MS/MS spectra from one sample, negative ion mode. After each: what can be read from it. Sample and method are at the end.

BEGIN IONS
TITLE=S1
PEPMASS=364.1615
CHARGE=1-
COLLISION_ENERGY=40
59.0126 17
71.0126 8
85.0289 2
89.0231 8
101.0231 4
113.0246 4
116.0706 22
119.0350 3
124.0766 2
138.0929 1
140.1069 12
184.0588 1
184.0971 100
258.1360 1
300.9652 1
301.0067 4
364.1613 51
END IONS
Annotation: Mass differences fit C6H12O6 to 184.0971. Elutes at 320 s.

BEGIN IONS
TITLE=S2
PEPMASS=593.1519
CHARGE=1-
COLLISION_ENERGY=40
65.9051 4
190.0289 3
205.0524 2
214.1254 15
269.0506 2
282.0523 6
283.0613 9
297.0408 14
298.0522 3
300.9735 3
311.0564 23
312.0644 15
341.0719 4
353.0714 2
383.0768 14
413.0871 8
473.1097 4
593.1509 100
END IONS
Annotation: The ion is C27H29O15-. Elutes at 320 s.

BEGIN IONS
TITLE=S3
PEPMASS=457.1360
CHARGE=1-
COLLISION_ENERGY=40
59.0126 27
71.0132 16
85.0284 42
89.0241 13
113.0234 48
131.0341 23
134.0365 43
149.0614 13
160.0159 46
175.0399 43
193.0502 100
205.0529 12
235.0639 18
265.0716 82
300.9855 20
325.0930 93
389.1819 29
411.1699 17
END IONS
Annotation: Best ion formula, uncertain: C20H25O12-. Confidence 0.51. Elutes at 320 s.
Peaks:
  193.0502 = C10H9O4-
  175.0399 = C10H7O3-
  134.0365 = C8H6O2-•
  131.0341 = C5H7O4-
  113.0234 = C5H5O3-
  89.0241 = C3H5O3-
  85.0284 = C4H5O2-
  71.0132 = C3H3O2-
  59.0126 = C2H3O2-

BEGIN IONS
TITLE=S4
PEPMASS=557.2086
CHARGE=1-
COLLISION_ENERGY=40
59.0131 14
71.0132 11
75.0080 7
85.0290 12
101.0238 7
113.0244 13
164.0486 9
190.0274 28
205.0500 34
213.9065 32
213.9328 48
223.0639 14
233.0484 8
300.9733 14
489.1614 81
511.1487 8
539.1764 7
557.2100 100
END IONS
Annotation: Not annotated. The spectrum may be mixed. Elutes at 320 s.

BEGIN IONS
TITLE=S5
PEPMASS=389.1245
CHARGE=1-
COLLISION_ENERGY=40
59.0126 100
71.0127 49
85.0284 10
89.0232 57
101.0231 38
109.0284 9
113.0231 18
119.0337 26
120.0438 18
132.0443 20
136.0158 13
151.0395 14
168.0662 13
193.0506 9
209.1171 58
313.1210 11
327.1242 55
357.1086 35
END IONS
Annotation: The ion is C20H21O8-. This scan alone may not settle the call. Confidence 0.95. The spectrum may be mixed. Elutes at 321 s.
Peaks:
  209.1171 = C12H17O3-
  151.0395 = C8H7O3-
  136.0158 = C7H4O3-•
  119.0337 = C4H7O4-
  113.0231 = C5H5O3-
  109.0284 = C6H5O2-
  101.0231 = C4H5O3-
  89.0232 = C3H5O3-
  85.0284 = C4H5O2-
  71.0127 = C3H3O2-
  59.0126 = C2H3O2-

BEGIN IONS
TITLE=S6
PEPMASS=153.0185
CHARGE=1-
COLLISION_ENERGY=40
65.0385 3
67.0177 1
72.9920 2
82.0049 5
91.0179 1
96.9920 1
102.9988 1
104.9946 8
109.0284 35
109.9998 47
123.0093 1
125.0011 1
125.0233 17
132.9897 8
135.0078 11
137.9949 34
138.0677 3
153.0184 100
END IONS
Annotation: C7H5O4-; most likely C7H6O4 as [M-H]-. No structure assigned. Confidence 0.89. Elutes at 321 s.
Peaks:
  153.0184 = C7H5O4- (precursor)
  125.0233 = C6H5O3- (CO lost)
  109.0284 = C6H5O2- (CO2 lost)
  72.9920 = C2HO3- (C5H4O lost)
  65.0385 = C5H5- (C2O4 lost)
Ranked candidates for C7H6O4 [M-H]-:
  neopatulin, O=C1C=C2COC(O)C=C2O1 0.09
  2-methoxy-7,8-dioxabicyclo[4.2.0]octa-1(6),2,4-trien-3-ol, COc1c(O)ccc2ooc12 0.06
  3,4,5-trihydroxycyclohepta-2,4,6-trien-1-one, O=c1ccc(O)c(O)c(O)c1 0.04
  other 0.81

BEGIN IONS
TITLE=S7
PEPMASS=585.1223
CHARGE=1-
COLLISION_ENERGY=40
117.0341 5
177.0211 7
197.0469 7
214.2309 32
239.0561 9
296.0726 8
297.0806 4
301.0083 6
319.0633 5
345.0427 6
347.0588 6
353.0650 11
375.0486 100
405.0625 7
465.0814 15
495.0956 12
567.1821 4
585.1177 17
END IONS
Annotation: The ion is C26H26NaO14-. This ion alone may not settle the call. Elutes at 320 s.

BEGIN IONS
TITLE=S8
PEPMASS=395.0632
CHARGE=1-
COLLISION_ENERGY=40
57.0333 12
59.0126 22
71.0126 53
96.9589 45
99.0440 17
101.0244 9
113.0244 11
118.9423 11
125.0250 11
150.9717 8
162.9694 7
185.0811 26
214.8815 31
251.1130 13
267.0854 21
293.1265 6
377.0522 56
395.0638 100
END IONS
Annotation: Best ion formula, uncertain: C14H19O11S-. Confidence 0.70. The spectrum may be mixed. Elutes at 320 s.
Peaks:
  395.0638 = C14H19O11S- (precursor)
  377.0522 = C14H17O10S- (H2O lost)
  267.0854 = C13H15O6-
  185.0811 = C9H13O4-
  162.9694 = C4H3O5S-
  113.0244 = C5H5O3-
  101.0244 = C4H5O3-
  99.0440 = C5H7O2-
  96.9589 = HO4S-
  71.0126 = C3H3O2-
  59.0126 = C2H3O2-
  57.0333 = C3H5O-

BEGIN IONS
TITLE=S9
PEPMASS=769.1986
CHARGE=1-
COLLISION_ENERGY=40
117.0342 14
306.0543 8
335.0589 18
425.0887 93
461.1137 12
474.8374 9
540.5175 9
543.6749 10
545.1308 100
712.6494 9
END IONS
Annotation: Best ion formula, uncertain: C37H37O18-. This scan alone may not settle the call. Elutes at 321 s.

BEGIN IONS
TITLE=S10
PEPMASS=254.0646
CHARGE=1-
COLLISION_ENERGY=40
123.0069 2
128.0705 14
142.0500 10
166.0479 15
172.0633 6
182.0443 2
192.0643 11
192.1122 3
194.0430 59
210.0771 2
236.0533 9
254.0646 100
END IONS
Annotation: Mass differences fit H2O to 236.0533, C2H4O2 to 194.0430. Elutes at 320 s.

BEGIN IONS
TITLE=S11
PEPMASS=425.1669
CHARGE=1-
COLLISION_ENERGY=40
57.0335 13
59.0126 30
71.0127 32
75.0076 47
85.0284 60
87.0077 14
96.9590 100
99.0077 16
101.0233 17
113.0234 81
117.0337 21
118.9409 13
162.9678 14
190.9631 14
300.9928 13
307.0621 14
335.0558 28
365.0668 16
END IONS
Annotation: Unassigned. The spectrum may be mixed. Elutes at 322 s.

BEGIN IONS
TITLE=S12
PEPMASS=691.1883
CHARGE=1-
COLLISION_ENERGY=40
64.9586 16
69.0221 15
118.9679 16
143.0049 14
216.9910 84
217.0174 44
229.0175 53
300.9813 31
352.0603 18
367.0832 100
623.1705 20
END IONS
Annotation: Best ion formula, uncertain: C30H34F3O15-. This ion alone may not settle the call. Elutes at 321 s.

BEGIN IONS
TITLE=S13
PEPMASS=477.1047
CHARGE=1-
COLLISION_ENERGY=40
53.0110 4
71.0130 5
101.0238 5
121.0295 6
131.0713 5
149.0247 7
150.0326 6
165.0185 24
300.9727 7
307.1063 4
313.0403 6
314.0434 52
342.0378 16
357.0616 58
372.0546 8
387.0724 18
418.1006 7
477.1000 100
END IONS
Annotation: The ion is C22H21O12-. Elutes at 321 s.

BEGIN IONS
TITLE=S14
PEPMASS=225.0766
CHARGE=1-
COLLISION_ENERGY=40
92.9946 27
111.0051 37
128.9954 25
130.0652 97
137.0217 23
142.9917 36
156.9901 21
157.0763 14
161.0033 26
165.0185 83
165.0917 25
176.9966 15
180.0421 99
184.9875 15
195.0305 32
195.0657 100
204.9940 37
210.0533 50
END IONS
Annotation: Mass differences fit CH2O to 195.0657. The spectrum may be mixed. Elutes at 321 s.

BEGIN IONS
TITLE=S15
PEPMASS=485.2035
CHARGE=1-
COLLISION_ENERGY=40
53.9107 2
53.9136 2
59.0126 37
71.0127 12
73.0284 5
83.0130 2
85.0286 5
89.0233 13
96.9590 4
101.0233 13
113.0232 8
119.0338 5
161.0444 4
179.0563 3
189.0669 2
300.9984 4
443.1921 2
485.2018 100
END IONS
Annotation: C23H33O11-; most likely C23H34O11 as [M-H]-. No structure assigned. Confidence 0.75. Elutes at 320 s.
Peaks:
  485.2018 = C23H33O11- (precursor)
  161.0444 = C6H9O5-
  119.0338 = C4H7O4-
  113.0232 = C5H5O3-
  101.0233 = C4H5O3-
  89.0233 = C3H5O3-
  85.0286 = C4H5O2-
  83.0130 = C4H3O2-
  73.0284 = C3H5O2-
  71.0127 = C3H3O2-
  59.0126 = C2H3O2-

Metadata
Sample origin: Triticum aestivum
MS platform: Thermo Q Exactive HF-X Orbitrap
Method: negative polarity, C18
Extract: 80% methanol
Strain: Zhoumai 22
Material: grain
This injection: chromatography: Reversed phase; Thermo Hypersil GOLD C18 (100 x 2.1mm, 1.9um); cultivar: ZM22
Project: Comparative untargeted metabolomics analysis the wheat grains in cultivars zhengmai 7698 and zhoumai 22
